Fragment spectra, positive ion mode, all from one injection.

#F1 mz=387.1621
{"mz": [70.0655, 72.0810, 85.0285, 114.0662, 116.0704, 162.9998, 177.0549, 193.0483, 193.1214, 193.1582, 195.0644, 199.0212, 211.0941, 211.1303, 217.0320, 387.1632], "h": [8, 5, 4, 17, 4, 4, 34, 4, 8, 8, 15, 11, 8, 100, 16, 54], "ion": ["", "", "C4H5O2+", "", "", "", "C10H9O3+", "", "C12H17O2+ (C4H11NaO7 lost)", "C13H21O+ (C3H7NaO8 lost)", "C10H11O4+ (C6H17NaO5 lost)", "C6H8NaO6+ (C10H20O3 lost)", "C9H16NaO4+ (C7H12O5 lost)", "C10H20NaO3+ (C6H8O6 lost)", "C6H10NaO7+ (C10H18O2 lost)", "precursor"]}
Identity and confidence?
Best ion formula, uncertain: C16H28NaO9+. (p = 0.77). tR 1.3 min.

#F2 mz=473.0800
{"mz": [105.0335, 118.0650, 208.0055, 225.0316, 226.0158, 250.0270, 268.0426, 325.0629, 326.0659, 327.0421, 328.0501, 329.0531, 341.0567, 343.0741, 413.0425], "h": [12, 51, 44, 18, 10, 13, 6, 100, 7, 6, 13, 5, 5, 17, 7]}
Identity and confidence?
Formula candidates: C25H17N2O6S+, score 0.11. Low-mass fragments fit 118.0650 C8H8N+. tR 1.3 min.

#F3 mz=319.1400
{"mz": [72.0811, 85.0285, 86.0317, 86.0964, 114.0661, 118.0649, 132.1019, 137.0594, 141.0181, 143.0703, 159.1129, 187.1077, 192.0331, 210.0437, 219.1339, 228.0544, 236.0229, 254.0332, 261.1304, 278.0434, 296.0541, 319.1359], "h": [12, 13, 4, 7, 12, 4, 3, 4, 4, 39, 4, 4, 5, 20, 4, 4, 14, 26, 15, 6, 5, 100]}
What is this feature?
Low-mass fragments fit 159.1129 C7H15N2O2+, 143.0703 C7H11O3+, 132.1019 C6H14NO2+, 118.0649 C8H8N+, 114.0661 C4H8N3O+, 86.0964 C5H12N+, 85.0285 C4H5O2+, 72.0811 C4H10N+. Commonly read as 86.0964 (leucine or isoleucine immonium), though other structures fit. tR 1.3 min.

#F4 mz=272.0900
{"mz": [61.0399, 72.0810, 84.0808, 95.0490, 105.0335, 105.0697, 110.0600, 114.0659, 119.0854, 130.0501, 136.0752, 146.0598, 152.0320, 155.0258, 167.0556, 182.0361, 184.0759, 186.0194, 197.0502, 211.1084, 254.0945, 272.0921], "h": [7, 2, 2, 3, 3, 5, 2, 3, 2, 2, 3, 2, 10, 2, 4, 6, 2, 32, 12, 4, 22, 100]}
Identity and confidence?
Low-mass fragments fit 130.0501 C5H8NO3+, 119.0854 C9H11+, 114.0659 C4H8N3O+, 110.0600 C6H8NO+, 105.0697 C8H9+, 84.0808 C5H10N+, 72.0810 C4H10N+. tR 1.3 min.

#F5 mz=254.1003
{"mz": [61.0400, 74.0966, 110.0712, 119.0489, 136.0757, 146.0602, 152.0318, 156.0766, 162.0546, 165.0542, 170.0422, 176.0707, 178.0581, 182.0812, 208.0967, 210.0435, 254.0992], "h": [4, 18, 19, 5, 100, 4, 4, 14, 6, 6, 8, 4, 4, 9, 39, 5, 63], "ion": ["", "C4H12N+ (C6H5NaO5 lost)", "", "C8H7O+ (C2H10NNaO4 lost)", "C8H10NO+ (C2H7NaO4 lost)", "C9H8NO+ (CH9NaO4 lost)", "C5H7NNaO3+ (C5H10O2 lost)", "", "C9H8NO2+ (CH9NaO3 lost)", "C9H9O3+ (CH8NNaO2 lost)", "C5H9NNaO4+ (C5H8O lost)", "C10H10NO2+ (H7NaO3 lost)", "", "C9H12NO3+ (CH5NaO2 lost)", "", "", "precursor"]}
What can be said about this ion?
Best ion formula, uncertain: C10H17NNaO5+. Another ion of the same compound would help confirm this. (p = 0.67). tR 1.3 min.

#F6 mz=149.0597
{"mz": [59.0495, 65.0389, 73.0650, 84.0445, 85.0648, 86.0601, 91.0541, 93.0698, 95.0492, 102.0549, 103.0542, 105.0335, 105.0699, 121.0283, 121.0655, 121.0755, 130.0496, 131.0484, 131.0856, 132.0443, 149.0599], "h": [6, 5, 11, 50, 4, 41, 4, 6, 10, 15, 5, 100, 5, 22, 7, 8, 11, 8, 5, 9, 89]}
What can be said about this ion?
C9H9O2+; most likely C9H8O2 as [M+H]+. No structure assigned. tR 1.3 min.

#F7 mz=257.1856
{"mz": [55.0547, 61.0400, 83.0604, 83.0855, 84.0444, 84.0807, 101.0710, 110.0600, 111.0803, 112.0504, 120.0807, 128.1069, 129.0656, 130.0498, 134.0600, 136.0755, 147.0764, 176.0703, 184.0544, 202.1070, 211.1804, 257.1857], "h": [2, 1, 2, 2, 5, 1, 3, 4, 12, 12, 11, 3, 5, 13, 2, 1, 6, 1, 2, 2, 26, 100], "ion": ["C4H7+", "", "C4H7N2+ (C9H18O3 lost)", "C6H11+ (C7H14N2O3 lost)", "C4H6NO+ (C9H19NO2 lost)", "C5H10N+ (C8H15NO3 lost)", "C4H9N2O+ (C9H16O2 lost)", "C6H8NO+ (C7H17NO2 lost)", "C7H11O+ (C6H14N2O2 lost)", "", "C8H10N+ (C5H15NO3 lost)", "C7H14NO+ (C6H11NO2 lost)", "C5H9N2O2+ (C8H16O lost)", "C5H8NO3+ (C8H17N lost)", "C8H8NO+ (C5H17NO2 lost)", "C8H10NO+ (C5H15NO2 lost)", "C5H11N2O3+ (C8H14 lost)", "", "", "", "C12H23N2O+ (CH2O2 lost)", "precursor"]}
What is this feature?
C13H25N2O3+; most likely C13H24N2O3 as [M+H]+. No structure assigned. Class: Carboxylic acids and derivatives. (p = 0.76). tR 1.3 min.
Candidates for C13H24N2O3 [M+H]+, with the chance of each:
- 2-amino-6-(cyclohexanecarbonylamino)hexanoic acid, NC(CCCCNC(=O)C1CCCCC1)C(=O)O (15%)
- CCCCC=CC(=O)NC(CCCCN)C(=O)O (in silico) (10%)
- something else (75%)

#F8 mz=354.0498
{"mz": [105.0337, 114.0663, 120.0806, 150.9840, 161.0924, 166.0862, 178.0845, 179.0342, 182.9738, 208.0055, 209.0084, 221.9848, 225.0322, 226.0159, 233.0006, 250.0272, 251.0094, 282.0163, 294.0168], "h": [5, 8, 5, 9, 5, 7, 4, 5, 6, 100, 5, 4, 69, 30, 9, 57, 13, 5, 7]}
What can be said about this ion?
Unknown. tR 1.3 min.

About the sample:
Species: Homo sapiens
MS platform: Q Exactive
Preparation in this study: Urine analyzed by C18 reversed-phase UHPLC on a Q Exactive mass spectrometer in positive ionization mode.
Sample: method: C18 RP-UHPLC positive mode, Q Exactive; material: urine; clinical group: healthy
Study: SEED Grants - - Urine
Tags: GNPS, Urine, SEED Grants, Metabolomics
Accession: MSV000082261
